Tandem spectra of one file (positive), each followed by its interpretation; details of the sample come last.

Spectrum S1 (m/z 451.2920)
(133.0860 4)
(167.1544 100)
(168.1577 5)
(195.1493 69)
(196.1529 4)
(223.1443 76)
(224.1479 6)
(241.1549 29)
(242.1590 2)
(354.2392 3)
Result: Tentative composition C23H39N4O5+. Confidence 0.73. RT 3.5 min.
Fragment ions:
- 167.1544 C10H19N2+
- 195.1493 C11H19N2O+
- 223.1443 C12H19N2O2+
- 241.1549 C12H21N2O3+

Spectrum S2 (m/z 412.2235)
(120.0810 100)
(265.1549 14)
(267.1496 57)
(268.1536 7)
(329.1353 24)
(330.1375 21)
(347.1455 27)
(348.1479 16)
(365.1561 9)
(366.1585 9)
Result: [M+H]+ of C23H29N3O4; a weak lead is Phe-Phe-Val, CC(C)C(NC(=O)C(Cc1ccccc1)NC(=O)C(N)Cc1ccccc1)C(=O)O or something close to it. Class: Carboxylic acids and derivatives. Confidence 0.67. RT 3.8 min.
Fragment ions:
- 265.1549 C14H21N2O3+
- 267.1496 C17H19N2O+
- 330.1375 C21H18N2O2+•
- 348.1479 C21H20N2O3+•
Candidates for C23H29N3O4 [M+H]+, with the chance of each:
- Phe-Phe-Val, CC(C)C(NC(=O)C(Cc1ccccc1)NC(=O)C(N)Cc1ccccc1)C(=O)O: 0.67
- other: 0.33

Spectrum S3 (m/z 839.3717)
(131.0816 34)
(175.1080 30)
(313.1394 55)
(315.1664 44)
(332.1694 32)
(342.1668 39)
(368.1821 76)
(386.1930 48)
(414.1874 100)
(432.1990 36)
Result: Tentative composition C40H56N4NaO14+. This ion alone may not settle the call. Confidence 0.54. RT 3.2 min.
Fragment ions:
- 131.0816 C5H11N2O2+
- 175.1080 C7H15N2O3+
- 313.1394 C14H21N2O6+
- 315.1664 C13H23N4O5+
- 332.1694 C13H24N4O6+•
- 342.1668 C15H24N3O6+
- 368.1821 C17H26N3O6+
- 386.1930 C17H28N3O7+
- 414.1874 C18H28N3O8+

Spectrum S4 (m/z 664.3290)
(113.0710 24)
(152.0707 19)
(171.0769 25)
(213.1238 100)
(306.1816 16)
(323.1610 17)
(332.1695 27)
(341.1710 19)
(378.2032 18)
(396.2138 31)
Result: By mass alone: 171.0769 C7H11N2O3+, 152.0707 C8H10NO2+, 113.0710 C5H9N2O+. RT 3.7 min.

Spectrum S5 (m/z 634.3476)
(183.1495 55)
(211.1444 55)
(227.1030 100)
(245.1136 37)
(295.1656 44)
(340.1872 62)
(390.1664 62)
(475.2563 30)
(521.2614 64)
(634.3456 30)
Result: [M+H]+ of C31H47N5O9; a weak lead is CCC(C)C(NC(=O)C(Cc1ccc(O)cc1)NC(=O)C(CC(C)C)NC(=O)C1CCCN1C(=O)C(N)CCC(=O)O)C(=O)O or something close to it. Class: Polypeptides. Confidence 0.51. RT 3.2 min.
Fragment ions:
- 183.1495 C10H19N2O+
- 211.1444 C11H19N2O2+
- 227.1030 C10H15N2O4+
- 245.1136 C10H17N2O5+
- 295.1656 C15H23N2O4+
- 340.1872 C16H26N3O5+
- 390.1664 C19H24N3O6+
- 475.2563 C24H35N4O6+
- 521.2614 C25H37N4O8+
- 634.3456 precursor

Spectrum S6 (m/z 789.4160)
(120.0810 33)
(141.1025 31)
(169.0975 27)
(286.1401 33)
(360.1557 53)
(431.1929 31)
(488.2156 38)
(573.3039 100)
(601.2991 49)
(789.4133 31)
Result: Tentative composition C37H57N8O11+. Confidence 0.65. RT 3.6 min.
Fragment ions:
- 141.1025 C7H13N2O+
- 169.0975 C8H13N2O2+
- 286.1401 C12H20N3O5+
- 360.1557 C18H22N3O5+
- 488.2156 C23H30N5O7+
- 601.2991 C29H41N6O8+
- 789.4133 precursor

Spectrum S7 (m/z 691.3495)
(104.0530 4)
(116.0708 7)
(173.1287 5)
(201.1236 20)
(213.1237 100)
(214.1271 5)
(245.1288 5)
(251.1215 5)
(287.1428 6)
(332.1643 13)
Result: Tentative composition C33H51N6O8S+. Class: Polypeptides. Confidence 0.89. RT 3.6 min.
Fragment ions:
- 116.0708 C5H10NO2+
- 173.1287 C8H17N2O2+
- 201.1236 C9H17N2O3+
- 213.1237 C10H17N2O3+
- 245.1288 C14H17N2O2+
- 251.1215 C13H19N2OS+

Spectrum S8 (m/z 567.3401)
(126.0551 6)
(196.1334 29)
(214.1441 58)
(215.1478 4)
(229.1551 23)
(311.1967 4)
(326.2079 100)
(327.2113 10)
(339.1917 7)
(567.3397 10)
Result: Tentative formulas, best first: C28H47N4O8+ (score 0.55, explains 91%). If right, neutral C28H46N4O8, [M+H]+. Under C28H47N4O8+: peaks explained: 339.1917 C17H27N2O5+, 326.2079 C16H28N3O4+, 311.1967 C16H27N2O4+, 229.1551 C11H21N2O3+, 214.1441 C11H20NO3+, 196.1334 C11H18NO2+, 126.0551 C6H8NO2+. RT 3.2 min.

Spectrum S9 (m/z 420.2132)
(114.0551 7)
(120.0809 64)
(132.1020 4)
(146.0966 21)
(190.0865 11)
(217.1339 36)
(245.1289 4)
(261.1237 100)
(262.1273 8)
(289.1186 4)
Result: Ion C21H30N3O6+, likely [M+H]+ of C21H29N3O6; structure open. Confidence 0.89. RT 3.4 min.
Fragment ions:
- 114.0551 C5H8NO2+
- 132.1020 C6H14NO2+
- 146.0966 C10H12N+
- 190.0865 C11H12NO2+
- 217.1339 C13H17N2O+
- 245.1289 C14H17N2O2+
- 261.1237 C14H17N2O3+
- 289.1186 C15H17N2O4+

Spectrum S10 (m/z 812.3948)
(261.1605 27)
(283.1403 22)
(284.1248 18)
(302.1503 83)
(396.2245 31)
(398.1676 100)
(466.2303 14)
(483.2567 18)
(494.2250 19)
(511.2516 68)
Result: Ion C38H54N9O11+, likely [M+H]+ of C38H53N9O11; structure open. Confidence 0.75. RT 3.5 min.
Fragment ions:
- 261.1605 C15H21N2O2+
- 283.1403 C12H19N4O4+
- 284.1248 C12H18N3O5+
- 302.1503 C16H20N3O3+
- 398.1676 C16H24N5O7+
- 494.2250 C22H32N5O8+
- 511.2516 C22H35N6O8+

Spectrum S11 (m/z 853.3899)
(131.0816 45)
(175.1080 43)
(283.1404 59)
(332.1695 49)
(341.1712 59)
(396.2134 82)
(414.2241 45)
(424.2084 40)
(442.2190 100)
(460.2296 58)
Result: Tentative composition C32H57N10O17+. Confidence 0.67. RT 3.8 min.
Fragment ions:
- 131.0816 C5H11N2O2+
- 175.1080 C7H15N2O3+
- 283.1404 C12H19N4O4+
- 332.1695 C13H24N4O6+•
- 341.1712 C16H25N2O6+
- 396.2134 C19H30N3O6+
- 414.2241 C19H32N3O7+
- 424.2084 C20H30N3O7+
Candidates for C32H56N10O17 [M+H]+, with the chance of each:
- Gramibactin B, CCCCCCCC(=O)NC(C(=O)NC(C(=O)NC(C(=O)NC(CCC[N+]([O-])=NO)C(=O)NCC(=O)NC(CCC[N+]([O-])=NO)C(=O)O)C(C)O)C(C)O)C(O)C(=O)O: 0.16
- other: 0.84

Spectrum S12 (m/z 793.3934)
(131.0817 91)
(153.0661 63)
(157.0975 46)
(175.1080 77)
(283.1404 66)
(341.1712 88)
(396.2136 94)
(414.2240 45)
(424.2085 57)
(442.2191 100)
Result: By mass alone: 157.0975 C7H13N2O2+, 153.0661 C7H9N2O2+, 131.0817 C5H11N2O2+. RT 3.8 min.

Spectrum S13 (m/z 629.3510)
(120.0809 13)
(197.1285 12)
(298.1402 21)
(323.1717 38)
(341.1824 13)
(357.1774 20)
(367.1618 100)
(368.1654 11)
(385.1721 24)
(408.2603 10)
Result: Tentative composition C28H49N6O10+. Confidence 0.65. RT 3.8 min.
Fragment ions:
- 197.1285 C10H17N2O2+
- 298.1402 C13H20N3O5+
- 323.1717 C15H23N4O4+
- 341.1824 C15H25N4O5+
- 357.1774 C15H25N4O6+
- 367.1618 C16H23N4O6+
- 385.1721 C16H25N4O7+

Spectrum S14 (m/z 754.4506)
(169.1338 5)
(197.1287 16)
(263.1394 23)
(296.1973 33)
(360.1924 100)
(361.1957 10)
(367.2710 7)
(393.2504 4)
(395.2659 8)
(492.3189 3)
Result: Ion C39H60N7O8+, likely [M+H]+ of C39H59N7O8; structure open. Class: Polypeptides. Confidence 0.88. RT 3.8 min.
Fragment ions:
- 169.1338 C9H17N2O+
- 197.1287 C10H17N2O2+
- 263.1394 C14H19N2O3+
- 296.1973 C15H26N3O3+
- 360.1924 C19H26N3O4+
- 367.2710 C19H35N4O3+
- 395.2659 C20H35N4O4+
Candidates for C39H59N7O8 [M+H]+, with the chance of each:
- CC(C)C(N)C(=O)N1CCCC1C(=O)NC(C(=O)NC(C(=O)N1CCCC1C(=O)N1CCCC1C(=O)NC(Cc1ccccc1)C(=O)O)C(C)C)C(C)C (in silico): 0.12
- other: 0.88

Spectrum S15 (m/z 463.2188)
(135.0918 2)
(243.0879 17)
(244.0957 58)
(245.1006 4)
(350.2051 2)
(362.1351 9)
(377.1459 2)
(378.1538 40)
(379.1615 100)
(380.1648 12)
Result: Tentative formulas, best first: C22H31N4O7+ (score 0.12, explains 88%). RT 3.4 min.

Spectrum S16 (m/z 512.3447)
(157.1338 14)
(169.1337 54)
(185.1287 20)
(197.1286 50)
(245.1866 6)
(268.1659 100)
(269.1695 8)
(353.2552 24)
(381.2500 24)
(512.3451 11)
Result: Ion C25H46N5O6+, likely [M+H]+ of C25H45N5O6; structure open. Confidence 0.87. RT 3.2 min.
Fragment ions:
- 157.1338 C8H17N2O+
- 169.1337 C9H17N2O+
- 185.1287 C9H17N2O2+
- 197.1286 C10H17N2O2+
- 245.1866 C12H25N2O3+
- 268.1659 C13H22N3O3+
- 353.2552 C18H33N4O3+
- 381.2500 C19H33N4O4+
- 512.3451 precursor

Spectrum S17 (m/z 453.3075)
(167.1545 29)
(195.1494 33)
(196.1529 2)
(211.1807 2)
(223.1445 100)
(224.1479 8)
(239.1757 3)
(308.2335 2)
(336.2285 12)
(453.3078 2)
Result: Ion C23H41N4O5+, likely [M+H]+ of C23H40N4O5; structure open. Confidence 0.73. RT 3.3 min.
Fragment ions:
- 167.1545 C10H19N2+
- 195.1494 C11H19N2O+
- 223.1445 C12H19N2O2+
- 336.2285 C18H30N3O3+
- 453.3078 precursor

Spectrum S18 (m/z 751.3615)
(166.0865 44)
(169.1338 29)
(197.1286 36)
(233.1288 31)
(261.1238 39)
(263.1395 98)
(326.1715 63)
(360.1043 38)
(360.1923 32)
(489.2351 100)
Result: By mass alone: 169.1338 C9H17N2O+, 166.0865 C9H12NO2+. Tentative formulas, best first: C32H55N4O16+ (score 0.23, explains 96%). RT 3.3 min.

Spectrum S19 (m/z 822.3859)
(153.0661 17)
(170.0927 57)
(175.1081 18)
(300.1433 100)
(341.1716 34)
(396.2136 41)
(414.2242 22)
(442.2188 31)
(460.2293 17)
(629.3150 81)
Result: By mass alone: 170.0927 C7H12N3O2+, 153.0661 C7H9N2O2+. RT 3.7 min.

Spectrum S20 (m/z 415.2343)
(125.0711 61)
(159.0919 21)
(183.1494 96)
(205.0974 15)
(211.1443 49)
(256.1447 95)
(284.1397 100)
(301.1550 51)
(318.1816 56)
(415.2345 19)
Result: [M+H]+ of C22H30N4O4; a weak lead is CCC(C)C(NC(=O)C(Cc1c[nH]c2ccccc12)NC(=O)C1CCCN1)C(=O)O or something close to it. Class: Carboxylic acids and derivatives. Confidence 0.51. RT 3.3 min.
Fragment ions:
- 125.0711 C6H9N2O+
- 159.0919 C10H11N2+
- 183.1494 C10H19N2O+
- 205.0974 C11H13N2O2+
- 211.1443 C11H19N2O2+
- 256.1447 C15H18N3O+
- 284.1397 C16H18N3O2+
- 301.1550 C17H21N2O3+
- 318.1816 C17H24N3O3+ loss of C5H7NO
- 415.2345 precursor

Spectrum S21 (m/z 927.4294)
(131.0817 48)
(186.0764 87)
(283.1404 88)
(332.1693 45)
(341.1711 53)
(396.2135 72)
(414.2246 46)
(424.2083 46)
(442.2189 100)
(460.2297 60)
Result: By mass alone: 131.0817 C5H11N2O2+. RT 3.7 min.

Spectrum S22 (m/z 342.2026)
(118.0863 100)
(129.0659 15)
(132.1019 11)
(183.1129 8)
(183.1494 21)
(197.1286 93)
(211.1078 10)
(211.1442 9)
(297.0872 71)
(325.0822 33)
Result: Tentative composition C16H28N3O5+. Confidence 0.85. RT 3.4 min.
Fragment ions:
- 118.0863 C5H12NO2+
- 129.0659 C5H9N2O2+
- 132.1019 C6H14NO2+
- 183.1129 C9H15N2O2+
- 183.1494 C10H19N2O+
- 197.1286 C10H17N2O2+
- 211.1078 C10H15N2O3+
- 211.1442 C11H19N2O2+

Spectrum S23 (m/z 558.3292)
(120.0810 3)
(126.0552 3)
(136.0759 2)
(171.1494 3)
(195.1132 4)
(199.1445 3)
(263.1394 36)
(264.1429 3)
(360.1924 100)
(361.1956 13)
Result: Likely CC(C)C(N)C(=O)NC(C(=O)N1CCCC1C(=O)N1CCCC1C(=O)NC(Cc1ccccc1)C(=O)O)C(C)C or a close isomer (C29H43N5O6, [M+H]+). Class: Polypeptides. Confidence 0.78. RT 3.2 min.
Fragment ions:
- 195.1132 C10H15N2O2+
- 263.1394 C14H19N2O3+
- 360.1924 C19H26N3O4+
Candidates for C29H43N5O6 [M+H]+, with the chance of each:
- CC(C)C(N)C(=O)NC(C(=O)N1CCCC1C(=O)N1CCCC1C(=O)NC(Cc1ccccc1)C(=O)O)C(C)C: 0.78
- other: 0.22

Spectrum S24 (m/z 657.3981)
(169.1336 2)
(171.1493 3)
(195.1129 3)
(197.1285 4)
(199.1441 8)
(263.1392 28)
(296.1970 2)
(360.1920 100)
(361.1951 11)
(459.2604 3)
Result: Likely CC(C)C(N)C(=O)NC(C(=O)NC(C(=O)N1CCCC1C(=O)N1CCCC1C(=O)NC(Cc1ccccc1)C(=O)O)C(C)C)C(C)C or a close isomer (C34H52N6O7, [M+H]+). Class: Polypeptides. Confidence 0.72. RT 3.5 min.
Fragment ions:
- 197.1285 C10H17N2O2+
- 199.1441 C10H19N2O2+
- 263.1392 C14H19N2O3+
- 360.1920 C19H26N3O4+
Candidates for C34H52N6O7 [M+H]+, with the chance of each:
- CC(C)C(N)C(=O)NC(C(=O)NC(C(=O)N1CCCC1C(=O)N1CCCC1C(=O)NC(Cc1ccccc1)C(=O)O)C(C)C)C(C)C: 0.72
- other: 0.28

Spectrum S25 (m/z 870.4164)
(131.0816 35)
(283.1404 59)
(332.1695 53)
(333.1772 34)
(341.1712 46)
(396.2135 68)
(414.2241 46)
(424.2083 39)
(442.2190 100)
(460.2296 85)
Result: By mass alone: 131.0816 C5H11N2O2+. RT 3.8 min.

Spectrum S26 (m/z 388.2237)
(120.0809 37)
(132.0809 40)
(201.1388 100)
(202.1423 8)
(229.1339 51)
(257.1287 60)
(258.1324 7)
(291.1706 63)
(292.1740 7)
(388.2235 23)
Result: Ion C21H30N3O4+, likely [M+H]+ of C21H29N3O4; structure open. Class: Carboxylic acids and derivatives. Confidence 0.87. RT 3.4 min.
Fragment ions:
- 132.0809 C9H10N+
- 201.1388 C13H17N2+
- 229.1339 C14H17N2O+
- 257.1287 C15H17N2O2+
- 291.1706 C16H23N2O3+ loss of C5H7NO
- 388.2235 precursor

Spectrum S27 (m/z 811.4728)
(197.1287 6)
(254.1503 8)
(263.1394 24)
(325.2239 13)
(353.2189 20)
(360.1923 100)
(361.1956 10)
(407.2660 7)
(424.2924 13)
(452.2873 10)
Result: Tentative composition C41H63N8O9+. Confidence 0.76. RT 3.7 min.
Fragment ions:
- 197.1287 C10H17N2O2+
- 254.1503 C12H20N3O3+
- 263.1394 C14H19N2O3+
- 325.2239 C16H29N4O3+
- 353.2189 C17H29N4O4+
- 360.1923 C19H26N3O4+
- 424.2924 C21H38N5O4+

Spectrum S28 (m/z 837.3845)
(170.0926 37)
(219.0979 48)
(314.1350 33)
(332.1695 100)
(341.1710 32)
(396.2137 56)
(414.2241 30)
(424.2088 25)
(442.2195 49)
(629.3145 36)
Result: By mass alone: 170.0926 C7H12N3O2+. RT 3.8 min.

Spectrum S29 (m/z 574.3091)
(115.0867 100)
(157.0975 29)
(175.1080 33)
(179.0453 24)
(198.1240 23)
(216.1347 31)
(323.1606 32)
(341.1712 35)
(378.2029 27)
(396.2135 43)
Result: Ion C25H44N5O10+, likely [M+H]+ of C25H43N5O10; structure open. Confidence 0.87. RT 3.7 min.
Fragment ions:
- 115.0867 C5H11N2O+
- 157.0975 C7H13N2O2+
- 175.1080 C7H15N2O3+
- 179.0453 C8H7N2O3+
- 198.1240 C9H16N3O2+
- 216.1347 C9H18N3O3+
- 323.1606 C16H23N2O5+
- 341.1712 C16H25N2O6+
- 378.2029 C19H28N3O5+
- 396.2135 C19H30N3O6+

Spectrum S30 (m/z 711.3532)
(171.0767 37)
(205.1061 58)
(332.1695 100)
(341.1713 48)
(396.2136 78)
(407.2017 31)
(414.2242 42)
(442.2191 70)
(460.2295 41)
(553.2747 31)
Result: By mass alone: 171.0767 C7H11N2O3+. RT 3.7 min.

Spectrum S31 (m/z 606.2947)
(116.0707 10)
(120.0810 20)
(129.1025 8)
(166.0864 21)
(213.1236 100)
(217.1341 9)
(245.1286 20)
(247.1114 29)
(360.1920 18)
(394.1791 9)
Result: Ion C29H44N5O7S+, likely [M+H]+ of C29H43N5O7S; structure open. Class: Polypeptides. Confidence 0.83. RT 3.3 min.
Fragment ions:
- 116.0707 C5H10NO2+
- 166.0864 C9H12NO2+
- 213.1236 C10H17N2O3+
- 217.1341 C13H17N2O+
- 245.1286 C14H17N2O2+
- 394.1791 C19H28N3O4S+

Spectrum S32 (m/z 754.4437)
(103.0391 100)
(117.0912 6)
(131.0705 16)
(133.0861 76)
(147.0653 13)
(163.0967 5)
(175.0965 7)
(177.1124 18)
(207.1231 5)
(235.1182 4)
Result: Ion C32H68NO18+, likely [M+NH4]+ of C32H64O18; structure open. Confidence 0.86. RT 3.3 min.
Fragment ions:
- 103.0391 C4H7O3+
- 117.0912 C6H13O2+
- 131.0705 C6H11O3+
- 133.0861 C6H13O3+
- 147.0653 C6H11O4+
- 163.0967 C7H15O4+
- 175.0965 C8H15O4+
- 177.1124 C8H17O4+
- 207.1231 C9H19O5+

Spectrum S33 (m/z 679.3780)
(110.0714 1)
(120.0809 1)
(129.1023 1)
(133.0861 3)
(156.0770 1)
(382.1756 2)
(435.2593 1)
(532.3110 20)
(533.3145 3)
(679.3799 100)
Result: Ion C34H52N6NaO7+, likely [M+Na]+ of C34H52N6O7; structure open. Confidence 0.86. RT 3.5 min.
Fragment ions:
- 110.0714 C5H8N3+
- 435.2593 C20H36N4NaO5+
- 532.3110 C25H43N5NaO6+
- 679.3799 precursor
Candidates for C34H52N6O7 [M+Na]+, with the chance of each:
- CC(C)C(N)C(=O)NC(C(=O)NC(C(=O)N1CCCC1C(=O)N1CCCC1C(=O)NC(Cc1ccccc1)C(=O)O)C(C)C)C(C)C: 0.17
- other: 0.83

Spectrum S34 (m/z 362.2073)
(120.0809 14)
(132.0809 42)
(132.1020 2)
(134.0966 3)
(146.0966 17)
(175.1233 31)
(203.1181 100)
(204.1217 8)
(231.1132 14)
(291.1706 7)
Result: Ion C19H28N3O4+, likely [M+H]+ of C19H27N3O4; structure open. Confidence 0.88. RT 3.2 min.
Fragment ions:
- 132.0809 C9H10N+
- 146.0966 C10H12N+
- 175.1233 C11H15N2+
- 203.1181 C12H15N2O+
- 231.1132 C13H15N2O2+
- 291.1706 C16H23N2O3+ loss of C3H5NO

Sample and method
Source: Paraburkholderia sp. GV072
Mass spectrometer: Q Exactive
Study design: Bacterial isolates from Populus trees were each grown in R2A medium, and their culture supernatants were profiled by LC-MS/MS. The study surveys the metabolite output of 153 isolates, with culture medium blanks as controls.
Extract: methanol-water (1:1)
Strain: Paraburkholderia sp. GV072
Material: culture supernatant
Method: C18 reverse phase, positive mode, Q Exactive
Medium: R2A
Title: Populus trees 153 microbial isolates
MassIVE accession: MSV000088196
